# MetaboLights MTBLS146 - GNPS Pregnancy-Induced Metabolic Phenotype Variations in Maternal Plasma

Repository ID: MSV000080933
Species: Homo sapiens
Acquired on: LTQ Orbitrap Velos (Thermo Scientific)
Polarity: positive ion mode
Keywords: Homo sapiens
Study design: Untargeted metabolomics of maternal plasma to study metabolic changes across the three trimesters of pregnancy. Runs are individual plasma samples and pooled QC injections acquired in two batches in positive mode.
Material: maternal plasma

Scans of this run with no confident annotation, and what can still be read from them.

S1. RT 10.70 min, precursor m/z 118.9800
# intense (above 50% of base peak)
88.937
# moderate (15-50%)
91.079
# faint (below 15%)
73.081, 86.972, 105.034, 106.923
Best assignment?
Likely inorganic or metal-containing ion. This scan alone may not settle the call. Estimated probability 0.78.

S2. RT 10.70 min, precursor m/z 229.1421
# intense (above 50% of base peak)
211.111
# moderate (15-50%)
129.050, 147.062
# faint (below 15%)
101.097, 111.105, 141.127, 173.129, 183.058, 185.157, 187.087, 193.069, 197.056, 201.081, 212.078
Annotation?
Composition C12H21O4+; not identified further. This scan alone may not settle the call. Some main peaks are unassigned, so the spectrum may be mixed.

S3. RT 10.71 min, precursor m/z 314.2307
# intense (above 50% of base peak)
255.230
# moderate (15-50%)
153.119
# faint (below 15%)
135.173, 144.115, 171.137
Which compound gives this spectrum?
Tentative composition C17H32NO4+. This scan alone may not settle the call. Estimated probability 0.62.
Assigned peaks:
255.230 C16H31O2+ (CHNO2 lost)

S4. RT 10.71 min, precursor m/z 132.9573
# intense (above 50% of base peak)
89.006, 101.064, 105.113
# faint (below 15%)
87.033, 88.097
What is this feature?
Likely inorganic or metal-containing ion. This scan alone may not settle the call. Estimated probability 0.58.

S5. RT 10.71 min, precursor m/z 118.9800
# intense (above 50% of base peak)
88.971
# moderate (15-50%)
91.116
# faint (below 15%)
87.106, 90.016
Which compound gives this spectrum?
Likely inorganic or metal-containing ion. This scan alone may not settle the call. Estimated probability 0.78.

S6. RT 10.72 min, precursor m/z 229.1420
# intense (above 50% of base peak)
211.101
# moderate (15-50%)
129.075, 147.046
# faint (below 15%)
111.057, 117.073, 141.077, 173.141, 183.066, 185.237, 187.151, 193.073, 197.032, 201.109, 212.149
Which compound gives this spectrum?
Tentative composition C12H21O4+. This scan alone may not settle the call. Some main peaks are unassigned, so the spectrum may be mixed.

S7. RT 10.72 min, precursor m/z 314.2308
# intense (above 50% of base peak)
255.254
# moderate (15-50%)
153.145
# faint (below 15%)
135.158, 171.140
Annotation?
Tentative composition C17H32NO4+. This scan alone may not settle the call. Some main peaks are unassigned, so the spectrum may be mixed.

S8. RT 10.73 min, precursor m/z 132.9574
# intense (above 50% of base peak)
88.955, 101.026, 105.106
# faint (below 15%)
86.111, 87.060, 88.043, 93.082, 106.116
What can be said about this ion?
Likely inorganic or metal-containing ion. This scan alone may not settle the call. Estimated probability 0.57.

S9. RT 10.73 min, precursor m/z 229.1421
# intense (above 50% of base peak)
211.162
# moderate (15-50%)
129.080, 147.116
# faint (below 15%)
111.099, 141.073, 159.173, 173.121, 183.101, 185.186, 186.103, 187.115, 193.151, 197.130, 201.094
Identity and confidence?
Composition C12H21O4+; not identified further. This scan alone may not settle the call. Some main peaks are unassigned, so the spectrum may be mixed.

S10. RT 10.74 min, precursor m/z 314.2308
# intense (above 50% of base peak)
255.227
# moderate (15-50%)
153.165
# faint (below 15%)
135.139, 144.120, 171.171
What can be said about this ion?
Tentative composition C17H32NO4+. This scan alone may not settle the call. Some main peaks are unassigned, so the spectrum may be mixed.

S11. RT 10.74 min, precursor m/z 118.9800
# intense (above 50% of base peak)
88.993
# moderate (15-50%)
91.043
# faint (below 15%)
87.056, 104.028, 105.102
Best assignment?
Likely inorganic or metal-containing ion. This scan alone may not settle the call. Estimated probability 0.78.

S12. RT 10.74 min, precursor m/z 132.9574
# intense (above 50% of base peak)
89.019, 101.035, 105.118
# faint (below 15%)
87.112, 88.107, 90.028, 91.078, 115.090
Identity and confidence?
Likely inorganic or metal-containing ion. This scan alone may not settle the call. Estimated probability 0.58.

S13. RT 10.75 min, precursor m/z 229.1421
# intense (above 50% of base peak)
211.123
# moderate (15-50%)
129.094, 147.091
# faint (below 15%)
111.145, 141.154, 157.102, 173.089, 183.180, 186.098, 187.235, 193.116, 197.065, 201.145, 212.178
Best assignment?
Tentative composition C12H21O4+. This scan alone may not settle the call. Some main peaks are unassigned, so the spectrum may be mixed.

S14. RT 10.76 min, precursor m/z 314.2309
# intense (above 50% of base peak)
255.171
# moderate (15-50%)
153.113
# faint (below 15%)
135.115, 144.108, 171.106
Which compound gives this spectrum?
Tentative composition C17H32NO4+. This scan alone may not settle the call. Some main peaks are unassigned, so the spectrum may be mixed.

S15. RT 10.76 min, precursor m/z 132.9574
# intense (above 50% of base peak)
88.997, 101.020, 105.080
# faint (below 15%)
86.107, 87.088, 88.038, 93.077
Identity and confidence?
Likely inorganic or metal-containing ion. This scan alone may not settle the call. Estimated probability 0.60.

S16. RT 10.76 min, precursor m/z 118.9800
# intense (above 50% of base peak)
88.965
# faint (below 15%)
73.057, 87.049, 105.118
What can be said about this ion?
Likely inorganic or metal-containing ion. This scan alone may not settle the call. Estimated probability 0.78.

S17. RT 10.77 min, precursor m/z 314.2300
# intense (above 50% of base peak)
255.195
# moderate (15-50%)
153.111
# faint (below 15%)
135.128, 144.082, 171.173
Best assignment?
Tentative composition C17H32NO4+. This scan alone may not settle the call. Estimated probability 0.67.
Assigned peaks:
255.195 C15H27O3+ (C2H5NO lost)

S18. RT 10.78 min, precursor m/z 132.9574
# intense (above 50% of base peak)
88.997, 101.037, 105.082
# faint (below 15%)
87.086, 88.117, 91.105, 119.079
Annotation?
Likely inorganic or metal-containing ion. This scan alone may not settle the call. Estimated probability 0.58.

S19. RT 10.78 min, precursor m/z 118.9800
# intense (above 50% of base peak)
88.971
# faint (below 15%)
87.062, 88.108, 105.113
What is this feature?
Likely inorganic or metal-containing ion. This scan alone may not settle the call. Estimated probability 0.78.

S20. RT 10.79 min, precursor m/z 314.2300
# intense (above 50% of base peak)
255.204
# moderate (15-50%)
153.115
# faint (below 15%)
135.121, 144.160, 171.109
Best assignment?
Tentative composition C17H32NO4+. This scan alone may not settle the call. Some main peaks are unassigned, so the spectrum may be mixed.

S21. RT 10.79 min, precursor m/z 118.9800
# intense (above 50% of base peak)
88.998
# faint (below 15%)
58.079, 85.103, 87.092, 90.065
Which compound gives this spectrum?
Likely inorganic or metal-containing ion. This scan alone may not settle the call. Estimated probability 0.78.

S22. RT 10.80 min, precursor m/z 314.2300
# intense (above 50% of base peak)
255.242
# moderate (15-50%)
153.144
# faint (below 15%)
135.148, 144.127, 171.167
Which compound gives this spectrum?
Tentative composition C17H32NO4+. This scan alone may not settle the call. Some main peaks are unassigned, so the spectrum may be mixed.

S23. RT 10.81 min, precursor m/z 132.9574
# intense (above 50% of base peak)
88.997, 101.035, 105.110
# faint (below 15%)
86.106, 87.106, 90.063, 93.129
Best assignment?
Likely inorganic or metal-containing ion. This scan alone may not settle the call. Estimated probability 0.62.

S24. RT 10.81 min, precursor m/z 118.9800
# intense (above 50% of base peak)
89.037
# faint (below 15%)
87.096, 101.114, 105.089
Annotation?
Likely inorganic or metal-containing ion. This scan alone may not settle the call. Estimated probability 0.78.

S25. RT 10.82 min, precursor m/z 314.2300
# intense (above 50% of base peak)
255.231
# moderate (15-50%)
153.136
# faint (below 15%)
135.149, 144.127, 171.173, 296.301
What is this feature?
Tentative composition C17H32NO4+. This scan alone may not settle the call. Estimated probability 0.72.
Assigned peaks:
255.231 C16H31O2+ (CHNO2 lost)

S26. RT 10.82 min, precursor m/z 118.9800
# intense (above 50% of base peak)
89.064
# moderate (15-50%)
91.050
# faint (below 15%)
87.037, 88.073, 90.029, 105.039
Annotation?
Likely inorganic or metal-containing ion. This scan alone may not settle the call. Estimated probability 0.78.

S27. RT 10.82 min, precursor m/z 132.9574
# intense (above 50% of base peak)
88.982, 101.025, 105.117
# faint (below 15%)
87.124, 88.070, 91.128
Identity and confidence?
Likely inorganic or metal-containing ion. This scan alone may not settle the call. Estimated probability 0.70.

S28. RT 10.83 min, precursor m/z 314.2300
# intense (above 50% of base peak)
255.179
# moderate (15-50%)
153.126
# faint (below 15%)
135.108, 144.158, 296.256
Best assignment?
Tentative composition C17H32NO4+. This scan alone may not settle the call. Some main peaks are unassigned, so the spectrum may be mixed.

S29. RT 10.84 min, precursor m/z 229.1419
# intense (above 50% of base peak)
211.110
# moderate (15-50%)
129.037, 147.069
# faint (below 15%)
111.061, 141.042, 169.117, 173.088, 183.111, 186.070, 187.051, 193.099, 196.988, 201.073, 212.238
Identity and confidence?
Composition C12H21O4+; not identified further. This scan alone may not settle the call. Some main peaks are unassigned, so the spectrum may be mixed.
